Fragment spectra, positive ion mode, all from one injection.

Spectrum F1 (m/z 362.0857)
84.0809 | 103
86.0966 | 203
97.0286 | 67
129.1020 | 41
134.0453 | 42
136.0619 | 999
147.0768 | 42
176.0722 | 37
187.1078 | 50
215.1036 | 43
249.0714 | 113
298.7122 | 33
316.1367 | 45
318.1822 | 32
Ion C11H17N5O7P+, likely [M+H]+ of C11H16N5O7P; structure open. tR 37 s.
Peak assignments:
- 84.0809 = C5H10N+
- 86.0966 = C5H12N+
- 97.0286 = C5H5O2+
- 129.1020 = C6H13N2O+
- 136.0619 = C5H6N5+
- 147.0768 = C5H11N2O3+
- 187.1078 = C8H15N2O3+
- 215.1036 = C9H15N2O4+
Structure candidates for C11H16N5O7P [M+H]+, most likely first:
- COP(=O)(O)OCC1OC(n2cnc3c(N)ncnc32)C(O)C1O: 0.21
- 2'-O-methyladenosine 5'-monophosphate, COC1C(O)C(COP(=O)(O)O)OC1n1cnc2c(N)ncnc21: 0.04
- other: 0.75

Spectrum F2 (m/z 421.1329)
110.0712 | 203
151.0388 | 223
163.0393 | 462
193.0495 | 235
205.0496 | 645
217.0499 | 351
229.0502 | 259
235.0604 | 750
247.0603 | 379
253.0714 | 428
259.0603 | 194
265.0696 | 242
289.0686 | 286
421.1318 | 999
Fragments with one fitting formula: 110.0712 C5H8N3+. Possible markers: 110.0712 (histidine immonium). tR 38 s.

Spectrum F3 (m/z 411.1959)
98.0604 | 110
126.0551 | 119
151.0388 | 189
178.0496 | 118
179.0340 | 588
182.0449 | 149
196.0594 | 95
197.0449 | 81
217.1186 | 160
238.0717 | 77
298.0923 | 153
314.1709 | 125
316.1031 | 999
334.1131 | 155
Ion C16H31N2O10+, likely [M+NH4]+ of C16H27NO10; structure open. tR 43 s.
Peak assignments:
- 98.0604 = C5H8NO+
- 126.0551 = C6H8NO2+
- 151.0388 = C8H7O3+
- 178.0496 = C9H8NO3+
- 179.0340 = C9H7O4+
- 182.0449 = C8H8NO4+
- 197.0449 = C9H9O5+
- 217.1186 = C9H17N2O4+
- 298.0923 = C13H16NO7+
- 316.1031 = C13H18NO8+ loss of C3H13NO2
- 334.1131 = C13H20NO9+ loss of C3H11NO

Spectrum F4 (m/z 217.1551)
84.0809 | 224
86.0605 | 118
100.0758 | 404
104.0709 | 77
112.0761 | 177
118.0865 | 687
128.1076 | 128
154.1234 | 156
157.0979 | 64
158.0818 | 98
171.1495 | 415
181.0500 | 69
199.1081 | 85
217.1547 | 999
Ion C10H21N2O3+, likely [M+H]+ of C10H20N2O3; structure open. Class: Carboxylic acids and derivatives. A better scan would help confirm this. tR 46 s.
Peak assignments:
- 84.0809 = C5H10N+
- 86.0605 = C4H8NO+
- 100.0758 = C5H10NO+
- 104.0709 = C4H10NO2+
- 112.0761 = C6H10NO+
- 118.0865 = C5H12NO2+ loss of C5H9NO
- 128.1076 = C7H14NO+ loss of C3H7NO2
- 154.1234 = C9H16NO+ loss of CH5NO2
- 157.0979 = C7H13N2O2+ loss of C3H8O
- 158.0818 = C7H12NO3+ loss of C3H9N
- 171.1495 = C9H19N2O+ loss of CH2O2
- 217.1547 = C10H21N2O3+ precursor
Structure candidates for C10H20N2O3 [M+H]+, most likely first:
- 2-(5-aminopentanoylamino)-3-methylbutanoic acid, CC(C)C(NC(=O)CCCCN)C(=O)O: 0.28
- other: 0.72

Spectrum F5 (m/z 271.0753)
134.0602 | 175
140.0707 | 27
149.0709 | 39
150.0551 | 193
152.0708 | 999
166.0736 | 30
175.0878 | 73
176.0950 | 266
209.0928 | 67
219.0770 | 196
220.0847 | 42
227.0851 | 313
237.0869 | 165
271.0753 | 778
Tentatively Cc1ncc(CO)c(C2NC(C(=O)O)CS2)c1O (C11H14N2O4S, [M+H]+). tR 47 s.
Peak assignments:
- 134.0602 = C8H8NO+
- 150.0551 = C8H8NO2+
- 152.0708 = C8H10NO2+
- 175.0878 = C10H11N2O+ loss of CH4O3S
- 176.0950 = C10H12N2O+•
- 209.0928 = C10H13N2O3+ loss of CH2OS
- 219.0770 = C11H11N2O3+ loss of H4OS
- 227.0851 = C10H15N2O2S+ loss of CO2
- 237.0869 = C11H13N2O4+ loss of H2S
- 271.0753 = C11H15N2O4S+ precursor
Structure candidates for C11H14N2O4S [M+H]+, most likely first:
- Cc1ncc(CO)c(C2NC(C(=O)O)CS2)c1O: 0.55
- Cc1ncc(CO)c(C=NC(CS)C(=O)O)c1O (in silico): 0.07
- other: 0.38

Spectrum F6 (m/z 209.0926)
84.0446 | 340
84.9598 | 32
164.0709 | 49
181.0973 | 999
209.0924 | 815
[M+H-H2O]+ of C10H14N2O4; a weak lead is Cyclo(Pro-Glu), O=C(O)CCC1NC(=O)C2CCCN2C1=O or something close to it. Class: Carboxylic acids and derivatives. tR 49 s.
Peak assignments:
- 84.0446 = C4H6NO+
- 164.0709 = C9H10NO2+ loss of CH3NO
- 181.0973 = C9H13N2O2+ loss of CO
- 209.0924 = C10H13N2O3+ precursor
Structure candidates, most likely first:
- Cyclo(Pro-Glu), O=C(O)CCC1NC(=O)C2CCCN2C1=O as [M+H-H2O]+: 0.51
- 1,7-diazatricyclo[7.3.0.03,7]dodecane-2,6,8-trione, O=C1C2CCC(=O)N2C(=O)C2CCCN12 as [M+H]+: 0.05
- other: 0.44

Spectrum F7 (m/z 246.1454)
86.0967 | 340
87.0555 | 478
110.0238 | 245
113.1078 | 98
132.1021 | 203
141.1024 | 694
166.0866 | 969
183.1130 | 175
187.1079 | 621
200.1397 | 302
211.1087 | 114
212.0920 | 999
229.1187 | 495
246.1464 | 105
Ion C10H20N3O4+, likely [M+H]+ of C10H19N3O4; structure open. tR 59 s.
Peak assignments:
- 86.0967 = C5H12N+
- 87.0555 = C3H7N2O+
- 110.0238 = C5H4NO2+
- 113.1078 = C6H13N2+
- 132.1021 = C6H14NO2+
- 141.1024 = C7H13N2O+
- 166.0866 = C9H12NO2+ loss of CH8N2O2
- 183.1130 = C9H15N2O2+ loss of CH5NO2
- 187.1079 = C8H15N2O3+ loss of C2H5NO
- 200.1397 = C9H18N3O2+ loss of CH2O2
- 211.1087 = C10H15N2O3+ loss of H2O + NH3
- 229.1187 = C10H17N2O4+ loss of NH3
- 246.1464 = C10H20N3O4+ precursor
Structure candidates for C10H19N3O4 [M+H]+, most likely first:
- Asparaginyl-Isoleucine, CCC(C)C(NC(=O)C(N)CC(N)=O)C(=O)O: 0.18
- Asn-Leu, CC(C)CC(NC(=O)C(N)CC(N)=O)C(=O)O: 0.04
- other: 0.78

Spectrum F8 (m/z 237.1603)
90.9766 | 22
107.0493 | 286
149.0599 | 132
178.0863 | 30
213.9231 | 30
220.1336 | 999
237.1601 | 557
Tentatively N-(4-aminobutyl)-3-(2-hydroxyphenyl)propanamide, NCCCCNC(=O)CCc1ccccc1O (C13H20N2O2, [M+H]+). tR 80 s.
Peak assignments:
- 107.0493 = C7H7O+
- 149.0599 = C9H9O2+ loss of C4H12N2
- 220.1336 = C13H18NO2+ loss of NH3
- 237.1601 = C13H21N2O2+ precursor
Structure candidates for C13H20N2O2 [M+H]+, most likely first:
- N-(4-aminobutyl)-3-(2-hydroxyphenyl)propanamide, NCCCCNC(=O)CCc1ccccc1O: 0.62
- N-(4-aminobutyl)-3-(4-hydroxyphenyl)propanimidic acid, NCCCCNC(=O)CCc1ccc(O)cc1: 0.04
- other: 0.34

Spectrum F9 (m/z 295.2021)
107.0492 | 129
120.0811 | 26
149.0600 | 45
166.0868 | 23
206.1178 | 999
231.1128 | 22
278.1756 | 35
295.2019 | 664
Ion C16H27N2O3+, likely [M+H]+ of C16H26N2O3; structure open. A better scan would help confirm this. tR 118 s.
Peak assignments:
- 107.0492 = C7H7O+
- 149.0600 = C9H9O2+
- 206.1178 = C12H16NO2+ loss of C4H11NO
- 295.2019 = C16H27N2O3+ precursor
Structure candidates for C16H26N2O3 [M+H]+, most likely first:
- O=C(CCc1ccc(O)cc1)NCCCNCCCCO (in silico): 0.16
- other: 0.84

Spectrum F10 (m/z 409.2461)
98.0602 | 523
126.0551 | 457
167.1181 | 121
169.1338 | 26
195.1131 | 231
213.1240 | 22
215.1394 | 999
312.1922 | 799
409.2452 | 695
Best ion formula, uncertain: C20H33N4O5+. A better scan would help confirm this. tR 121 s.
Peak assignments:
- 98.0602 = C5H8NO+
- 126.0551 = C6H8NO2+
- 167.1181 = C9H15N2O+
- 195.1131 = C10H15N2O2+
- 215.1394 = C10H19N2O3+
- 312.1922 = C15H26N3O4+ loss of C5H7NO
- 409.2452 = C20H33N4O5+ precursor
Structure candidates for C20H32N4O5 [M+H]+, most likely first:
- CC(C)C(NC(=O)C1CCCN1C(=O)C1CCCN1C(=O)C1CCCN1)C(=O)O (in silico): 0.15
- other: 0.85

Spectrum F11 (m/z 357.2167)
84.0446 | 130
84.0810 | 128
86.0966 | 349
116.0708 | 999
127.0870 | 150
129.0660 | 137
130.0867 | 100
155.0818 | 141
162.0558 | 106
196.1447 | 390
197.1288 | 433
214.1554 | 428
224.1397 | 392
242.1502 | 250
Fragments with one fitting formula: 155.0818 C7H11N2O2+, 130.0867 C6H12NO2+, 129.0660 C5H9N2O2+, 127.0870 C6H11N2O+, 116.0708 C5H10NO2+, 86.0966 C5H12N+, 84.0810 C5H10N+, 84.0446 C4H6NO+. Possible markers: 86.0966 (leucine or isoleucine immonium). tR 124 s.

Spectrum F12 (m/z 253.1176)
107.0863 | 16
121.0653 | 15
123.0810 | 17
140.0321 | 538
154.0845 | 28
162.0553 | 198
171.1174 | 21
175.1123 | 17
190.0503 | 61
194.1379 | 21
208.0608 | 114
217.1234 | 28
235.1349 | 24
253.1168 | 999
Mass differences fit C2H7N to 208.0608, C3H9NO2 to 162.0553. tR 128 s.

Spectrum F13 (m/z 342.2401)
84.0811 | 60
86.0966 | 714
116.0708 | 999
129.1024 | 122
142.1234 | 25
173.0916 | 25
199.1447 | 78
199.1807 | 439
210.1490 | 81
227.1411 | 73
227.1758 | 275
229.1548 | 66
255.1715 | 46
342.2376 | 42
[M+H]+ of C17H31N3O4; a weak lead is Ile-Ile-Pro, CCC(C)C(N)C(=O)NC(C(=O)N1CCCC1C(=O)O)C(C)CC or something close to it. tR 129 s.
Peak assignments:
- 84.0811 = C5H10N+
- 86.0966 = C5H12N+
- 116.0708 = C5H10NO2+
- 129.1024 = C6H13N2O+
- 199.1447 = C10H19N2O2+
- 199.1807 = C11H23N2O+
- 210.1490 = C12H20NO2+
- 227.1758 = C12H23N2O2+
- 229.1548 = C11H21N2O3+
- 255.1715 = C13H23N2O3+ loss of C4H9NO
- 342.2376 = C17H32N3O4+ precursor
Structure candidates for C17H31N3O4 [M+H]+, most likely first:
- Ile-Ile-Pro, CCC(C)C(N)C(=O)NC(C(=O)N1CCCC1C(=O)O)C(C)CC: 0.25
- Ile-Leu-Pro, CCC(C)C(N)C(=O)NC(CC(C)C)C(=O)N1CCCC1C(=O)O: 0.08
- Leu-Ile-Pro, CCC(C)C(NC(=O)C(N)CC(C)C)C(=O)N1CCCC1C(=O)O: 0.05
- Leu-Leu-Pro, CC(C)CC(N)C(=O)NC(CC(C)C)C(=O)N1CCCC1C(=O)O: 0.05
- other: 0.57

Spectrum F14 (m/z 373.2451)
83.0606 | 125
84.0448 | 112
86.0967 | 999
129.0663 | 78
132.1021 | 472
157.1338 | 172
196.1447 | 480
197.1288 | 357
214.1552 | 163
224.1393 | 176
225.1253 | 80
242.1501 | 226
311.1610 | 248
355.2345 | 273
[M+H]+ of C17H32N4O5; a weak lead is Gln-Leu-Ile, CCC(C)C(NC(=O)C(CC(C)C)NC(=O)C(N)CCC(N)=O)C(=O)O or something close to it. tR 131 s.
Peak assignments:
- 83.0606 = C4H7N2+
- 84.0448 = C4H6NO+
- 86.0967 = C5H12N+
- 129.0663 = C5H9N2O2+
- 132.1021 = C6H14NO2+
- 157.1338 = C8H17N2O+
- 196.1447 = C10H18N3O+
- 197.1288 = C10H17N2O2+
- 214.1552 = C10H20N3O2+
- 224.1393 = C11H18N3O2+
- 242.1501 = C11H20N3O3+
- 355.2345 = C17H31N4O4+ loss of H2O

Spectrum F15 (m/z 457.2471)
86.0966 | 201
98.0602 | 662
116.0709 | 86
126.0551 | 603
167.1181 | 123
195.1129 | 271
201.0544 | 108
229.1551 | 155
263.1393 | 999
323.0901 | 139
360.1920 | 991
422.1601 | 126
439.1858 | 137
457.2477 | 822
Fragments with one fitting formula: 167.1181 C9H15N2O+, 126.0551 C6H8NO2+, 116.0709 C5H10NO2+, 98.0602 C5H8NO+, 86.0966 C5H12N+. Possible markers: 86.0966 (leucine or isoleucine immonium). tR 132 s.

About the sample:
Organism or sample type: Mus musculus
Acquired on: Q Exactive
Material: feces
Method: LC-MS/MS positive mode, Q Exactive, C18
Extract: 50% methanol in water
Dataset: Sex differences in HCC mouse fecal
Accession: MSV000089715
